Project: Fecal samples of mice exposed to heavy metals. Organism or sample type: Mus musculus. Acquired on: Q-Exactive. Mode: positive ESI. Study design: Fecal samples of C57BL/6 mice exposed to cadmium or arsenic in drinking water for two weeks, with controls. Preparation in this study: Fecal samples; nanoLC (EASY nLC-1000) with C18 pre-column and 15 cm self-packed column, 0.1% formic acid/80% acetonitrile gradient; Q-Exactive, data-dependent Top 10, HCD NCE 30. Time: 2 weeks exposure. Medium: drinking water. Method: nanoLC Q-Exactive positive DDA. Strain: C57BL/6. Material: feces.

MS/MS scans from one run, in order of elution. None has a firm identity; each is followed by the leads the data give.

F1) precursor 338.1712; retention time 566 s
166.087 100 C9H12NO2+ loss of C7H12N2O3,
120.081 92 C8H10N+,
134.097 92 C9H12N+,
84.081 58 C5H10N+,
320.187 28,
302.176 28,
173.092 23 C7H13N2O3+ loss of C9H11NO2,
86.097 19 C5H12N+,
70.066 18 C4H8N+,
116.071 18 C5H10NO2+,
110.072 15 C5H8N3+,
127.087 15 C6H11N2O+,
130.087 15 C6H12NO2+,
114.067 11 C4H8N3O+,
241.119 9 C11H17N2O4+ loss of C5H7NO,
72.082 9 C4H10N+,
197.129 9 C10H17N2O2+ loss of C6H7NO3,
320.115 9,
156.077 8 C6H10N3O2+ loss of C10H14O3,
128.071 7 C6H10NO2+,
128.107 6 C7H14NO+,
130.066 6 C9H8N+
Result: Likely formula C16H23N3O5 ([M+H]+, ion C16H24N3O5+).

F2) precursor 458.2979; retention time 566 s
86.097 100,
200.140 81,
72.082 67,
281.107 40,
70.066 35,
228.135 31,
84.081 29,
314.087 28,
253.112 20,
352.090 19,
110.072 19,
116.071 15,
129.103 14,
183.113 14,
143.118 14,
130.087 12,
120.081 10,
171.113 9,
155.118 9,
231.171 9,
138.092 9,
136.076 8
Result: By mass alone: 130.087 C6H12NO2+, 120.081 C8H10N+, 116.071 C5H10NO2+, 110.072 C5H8N3+, 86.097 C5H12N+, 84.081 C5H10N+, 72.082 C4H10N+, 70.066 C4H8N+. Commonly read as 110.072 (histidine immonium), 86.097 (leucine or isoleucine immonium), 84.081 (lysine or pipecolate immonium), though other structures fit. Formula candidates: C21H40N5O6+ 0.08.

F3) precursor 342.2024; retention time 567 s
199.144 100 C10H19N2O2+ loss of C6H9NO3,
255.171 80 C13H23N2O3+ loss of C3H5NO2,
227.139 52 C11H19N2O3+ loss of C5H9NO2,
116.071 50 C5H10NO2+,
342.202 34 precursor,
70.066 23 C4H8N+,
173.092 23 C7H13N2O3+ loss of C9H15NO2,
142.123 16 C8H16NO+,
84.081 11 C5H10N+,
86.097 9 C5H12N+,
112.113 8 C7H14N+,
132.077 7 C4H10N3O2+,
183.150 6 C10H19N2O+ loss of C6H9NO4,
229.155 5 C11H21N2O3+ loss of C5H7NO2,
110.072 5 C5H8N3+,
169.134 4 C9H17N2O+ loss of C7H11NO4,
197.129 4 C10H17N2O2+ loss of C6H11NO3
Result: Likely formula C16H27N3O5 ([M+H]+, ion C16H28N3O5+). This scan alone may not settle the call.

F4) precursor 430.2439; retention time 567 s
216.123 100 C10H18NO4+,
123.117 26 C9H15+,
72.082 26 C4H10N+,
159.065 16 C7H11O4+,
86.097 16 C5H12N+,
70.066 13 C4H8N+,
84.081 12 C5H10N+,
115.039 8 C5H7O3+,
81.071 6 C6H9+,
102.092 6 C5H12NO+,
116.071 5 C5H10NO2+,
430.241 5 precursor,
242.139 4 C12H20NO4+ loss of C9H16O4,
176.092 4 C7H14NO4+
Result: Tentative composition C21H36NO8+.
Candidates for C21H35NO8 [M+H]+, with the chance of each: CC1(C)CC(OC(=O)CCCC(=O)O)CC(C)(C)N1CCOC(=O)CCCC(=O)O (in silico), p=14%; none of these, p=86%

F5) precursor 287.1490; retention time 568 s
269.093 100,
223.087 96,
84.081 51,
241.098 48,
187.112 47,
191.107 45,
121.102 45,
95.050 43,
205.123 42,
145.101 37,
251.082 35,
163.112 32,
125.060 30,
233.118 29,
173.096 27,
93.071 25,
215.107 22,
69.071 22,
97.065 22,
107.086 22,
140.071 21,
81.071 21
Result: Neutral losses: 3 H2O to 233.118, C6H12O6 to 107.086. By mass alone: 121.102 C9H13+, 107.086 C8H11+, 97.065 C6H9O+, 95.050 C6H7O+, 93.071 C7H9+, 84.081 C5H10N+, 81.071 C6H9+, 69.071 C5H9+. Commonly read as 84.081 (lysine or pipecolate immonium), though other structures fit.

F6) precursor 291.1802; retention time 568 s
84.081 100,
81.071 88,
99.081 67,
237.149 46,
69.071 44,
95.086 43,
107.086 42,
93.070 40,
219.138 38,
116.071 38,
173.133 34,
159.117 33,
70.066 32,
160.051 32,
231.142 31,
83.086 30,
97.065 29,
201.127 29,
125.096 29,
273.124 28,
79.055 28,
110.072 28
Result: Neutral losses: 3 H2O to 237.149. By mass alone: 116.071 C5H10NO2+, 99.081 C6H11O+, 97.065 C6H9O+, 95.086 C7H11+, 84.081 C5H10N+, 83.086 C6H11+, 81.071 C6H9+, 79.055 C6H7+, 70.066 C4H8N+, 69.071 C5H9+. Commonly read as 84.081 (lysine or pipecolate immonium), 70.066 (proline immonium), though other structures fit.

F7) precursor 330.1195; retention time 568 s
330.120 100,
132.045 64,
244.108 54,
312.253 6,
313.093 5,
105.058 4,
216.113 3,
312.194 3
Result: Formula candidates: C11H22N3NaO5P+ 0.39.

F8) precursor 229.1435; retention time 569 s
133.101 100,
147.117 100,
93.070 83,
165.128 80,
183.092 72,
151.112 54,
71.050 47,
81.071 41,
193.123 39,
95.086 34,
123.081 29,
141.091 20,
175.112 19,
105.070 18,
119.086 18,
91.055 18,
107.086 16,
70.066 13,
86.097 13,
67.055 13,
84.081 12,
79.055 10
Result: Neutral losses: 2 H2O to 193.123, 3 H2O to 175.112, CH2O2 + H2O to 165.128. By mass alone: 107.086 C8H11+, 95.086 C7H11+, 93.070 C7H9+, 86.097 C5H12N+, 84.081 C5H10N+, 81.071 C6H9+, 79.055 C6H7+, 71.050 C4H7O+, 70.066 C4H8N+, 67.055 C5H7+.
